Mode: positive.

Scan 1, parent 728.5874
{"ms2": [[89.0614, 32], [97.1015, 8, "C7H13+"], [125.0955, 9, "C8H13O+"], [133.0864, 72], [177.1119, 67], [189.1106, 8], [221.1384, 10], [227.1276, 55, "C12H19O4+"], [228.1317, 8], [243.1194, 10], [249.1101, 31], [283.1536, 8, "C15H23O5+"], [283.1735, 10, "C12H27O7+"], [283.2625, 100], [284.2656, 18], [311.2945, 56], [312.2967, 9], [341.3401, 13, "C22H45O2+"], [371.2298, 8], [385.3661, 14, "C24H49O3+"], [401.2292, 14], [415.2577, 10], [429.2527, 11], [453.2509, 14], [454.2635, 9], [459.2767, 10], [475.2284, 19], [483.3632, 11], [505.3540, 9], [521.3820, 14], [543.3624, 11], [544.3608, 10], [685.4371, 9], [686.4334, 9], [711.5508, 21], [728.5910, 9, "precursor"]]}
Annotation?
[M+NH4]+ of C38H78O11; a weak lead is CCCCCCCCCCCCCCCCCCOCCOCCOCCOCCOCCOCCOCCOCCOCCOCCO or something close to it. Class: Organooxygen compounds. Estimated probability 0.52. Retention time: 8.4 min.
Chance of each structure for C38H78O11 [M+NH4]+: 0.35 CCCCCCCCCCCCCCCCCCOCCOCCOCCOCCOCCOCCOCCOCCOCCOCCO; 0.65 other

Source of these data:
Organism: Homo sapiens
Acquired on: maXis
Study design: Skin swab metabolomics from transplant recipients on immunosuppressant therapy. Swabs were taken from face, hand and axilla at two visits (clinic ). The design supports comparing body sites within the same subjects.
Side: Left
Time: lab visit
Treatment: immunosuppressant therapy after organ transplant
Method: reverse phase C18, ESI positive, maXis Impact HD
Material: hand skin swab
Extract: methanol 100%
Clinical group: transplant recipients, chronic illness
Dataset: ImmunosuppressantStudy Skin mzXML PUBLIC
